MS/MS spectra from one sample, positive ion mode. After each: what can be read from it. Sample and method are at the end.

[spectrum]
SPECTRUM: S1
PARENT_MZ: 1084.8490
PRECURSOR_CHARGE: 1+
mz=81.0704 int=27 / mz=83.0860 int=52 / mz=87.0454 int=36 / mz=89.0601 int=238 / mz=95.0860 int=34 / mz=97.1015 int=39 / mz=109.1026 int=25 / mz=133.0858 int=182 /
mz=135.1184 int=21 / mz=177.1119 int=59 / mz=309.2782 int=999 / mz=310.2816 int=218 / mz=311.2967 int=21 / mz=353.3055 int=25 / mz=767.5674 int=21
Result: By mass alone: 89.0601 C4H9O2+, 83.0860 C6H11+. Possible markers: 89.0601 (polyethylene glycol unit). RT 422 s.

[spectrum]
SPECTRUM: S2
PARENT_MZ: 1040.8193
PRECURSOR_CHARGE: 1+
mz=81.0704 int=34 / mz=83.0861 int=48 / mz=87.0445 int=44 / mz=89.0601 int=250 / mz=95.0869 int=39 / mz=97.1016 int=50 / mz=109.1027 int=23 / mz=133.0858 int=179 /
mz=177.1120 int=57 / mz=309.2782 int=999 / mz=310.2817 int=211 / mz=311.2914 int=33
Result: By mass alone: 97.1016 C7H13+, 89.0601 C4H9O2+. Possible markers: 89.0601 (polyethylene glycol unit). RT 422 s.

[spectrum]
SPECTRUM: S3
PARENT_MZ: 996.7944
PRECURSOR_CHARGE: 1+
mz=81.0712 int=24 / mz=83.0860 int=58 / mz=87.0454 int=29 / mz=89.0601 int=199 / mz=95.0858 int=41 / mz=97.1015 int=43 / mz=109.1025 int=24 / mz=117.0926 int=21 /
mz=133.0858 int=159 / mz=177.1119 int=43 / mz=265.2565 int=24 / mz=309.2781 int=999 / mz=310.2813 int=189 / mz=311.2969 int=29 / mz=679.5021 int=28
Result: By mass alone: 89.0601 C4H9O2+, 83.0860 C6H11+. Possible markers: 89.0601 (polyethylene glycol unit). RT 424 s.

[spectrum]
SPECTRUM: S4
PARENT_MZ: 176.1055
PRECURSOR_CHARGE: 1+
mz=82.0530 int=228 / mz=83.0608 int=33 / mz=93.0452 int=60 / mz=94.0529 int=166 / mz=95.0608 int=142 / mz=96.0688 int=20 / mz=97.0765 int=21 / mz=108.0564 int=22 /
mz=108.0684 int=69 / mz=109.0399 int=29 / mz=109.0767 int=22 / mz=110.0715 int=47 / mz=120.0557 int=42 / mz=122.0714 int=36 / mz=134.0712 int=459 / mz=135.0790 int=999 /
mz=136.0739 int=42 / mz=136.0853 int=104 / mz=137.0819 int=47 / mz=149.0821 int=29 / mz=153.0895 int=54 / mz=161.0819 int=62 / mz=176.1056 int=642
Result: By mass alone: 134.0712 C7H8N3+. RT 424 s.

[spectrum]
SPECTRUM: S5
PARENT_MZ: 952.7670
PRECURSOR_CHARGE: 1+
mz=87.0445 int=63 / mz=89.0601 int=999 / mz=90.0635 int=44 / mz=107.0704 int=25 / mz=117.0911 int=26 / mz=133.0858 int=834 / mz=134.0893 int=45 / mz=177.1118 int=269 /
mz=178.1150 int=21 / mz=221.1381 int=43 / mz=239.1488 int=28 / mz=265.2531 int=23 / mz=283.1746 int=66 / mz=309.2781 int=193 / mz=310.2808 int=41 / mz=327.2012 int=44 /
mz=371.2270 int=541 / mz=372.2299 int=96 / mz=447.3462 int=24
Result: By mass alone: 89.0601 C4H9O2+, 87.0445 C4H7O2+. Possible markers: 89.0601 (polyethylene glycol unit). RT 433 s.

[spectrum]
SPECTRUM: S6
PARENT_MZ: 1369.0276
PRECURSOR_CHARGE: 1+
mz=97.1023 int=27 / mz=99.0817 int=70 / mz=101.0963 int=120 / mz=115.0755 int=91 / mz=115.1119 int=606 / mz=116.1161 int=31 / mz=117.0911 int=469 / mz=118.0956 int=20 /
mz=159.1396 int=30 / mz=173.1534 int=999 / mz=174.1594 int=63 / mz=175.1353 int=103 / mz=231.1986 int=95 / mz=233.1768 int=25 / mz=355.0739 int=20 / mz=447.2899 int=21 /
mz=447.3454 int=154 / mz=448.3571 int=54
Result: By mass alone: 117.0911 C6H13O2+, 115.1119 C7H15O+, 115.0755 C6H11O2+, 101.0963 C6H13O+. RT 433 s.

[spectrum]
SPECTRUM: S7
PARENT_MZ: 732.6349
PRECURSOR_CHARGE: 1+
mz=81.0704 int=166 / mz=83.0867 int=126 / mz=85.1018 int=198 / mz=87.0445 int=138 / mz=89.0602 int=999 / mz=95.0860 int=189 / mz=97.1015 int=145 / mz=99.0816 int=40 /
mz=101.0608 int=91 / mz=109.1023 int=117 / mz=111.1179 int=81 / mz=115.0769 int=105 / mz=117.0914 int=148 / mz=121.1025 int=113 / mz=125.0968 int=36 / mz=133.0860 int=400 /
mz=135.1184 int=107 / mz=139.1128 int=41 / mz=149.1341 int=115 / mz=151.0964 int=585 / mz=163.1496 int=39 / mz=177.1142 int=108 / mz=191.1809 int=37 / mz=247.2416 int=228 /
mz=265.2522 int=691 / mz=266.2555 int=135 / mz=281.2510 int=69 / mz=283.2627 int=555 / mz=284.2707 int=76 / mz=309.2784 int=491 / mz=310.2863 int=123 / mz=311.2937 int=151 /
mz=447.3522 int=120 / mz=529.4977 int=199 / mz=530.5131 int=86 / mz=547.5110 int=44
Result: Best ion formula, uncertain: C42H86NO8+. Confidence 0.50. RT 439 s.
Peak assignments: m/z 81.0704 C6H9+; m/z 85.1018 C6H13+; m/z 87.0445 C4H7O2+; m/z 95.0860 C7H11+; m/z 97.1015 C7H13+; m/z 111.1179 C8H15+; m/z 117.0914 C6H13O2+; m/z 139.1128 C9H15O+; m/z 151.0964 C6H15O4+; m/z 247.2416 C18H31+; m/z 265.2522 C18H33O+; m/z 283.2627 C18H35O2+; m/z 309.2784 C20H37O2+; m/z 311.2937 C20H39O2+; m/z 530.5131 C32H68NO4+

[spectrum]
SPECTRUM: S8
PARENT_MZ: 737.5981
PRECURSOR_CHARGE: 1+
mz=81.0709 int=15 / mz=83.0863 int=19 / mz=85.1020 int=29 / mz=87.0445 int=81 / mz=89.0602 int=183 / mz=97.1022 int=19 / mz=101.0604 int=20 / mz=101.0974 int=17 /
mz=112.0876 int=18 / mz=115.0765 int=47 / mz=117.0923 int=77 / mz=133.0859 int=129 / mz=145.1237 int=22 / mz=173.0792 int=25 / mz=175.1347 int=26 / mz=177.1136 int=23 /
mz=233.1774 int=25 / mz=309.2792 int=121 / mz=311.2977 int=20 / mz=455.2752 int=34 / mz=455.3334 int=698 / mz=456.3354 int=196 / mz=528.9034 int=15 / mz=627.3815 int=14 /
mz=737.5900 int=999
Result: By mass alone: 89.0602 C4H9O2+, 87.0445 C4H7O2+. Possible markers: 89.0602 (polyethylene glycol unit). RT 440 s.

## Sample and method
Source given for the study: environmental samples
Mass spectrometer: Q Exactive
Preparation in this study: Surfaces swabbed with prewashed 50% ethanol swabs; extracts analyzed by LC-MS/MS on a Q Exactive in data-dependent mode.
Material: surface swab
Extract: 50% ethanol swab
Setting: roommates apartment
Project: MS Human Habitat Group 4
Repository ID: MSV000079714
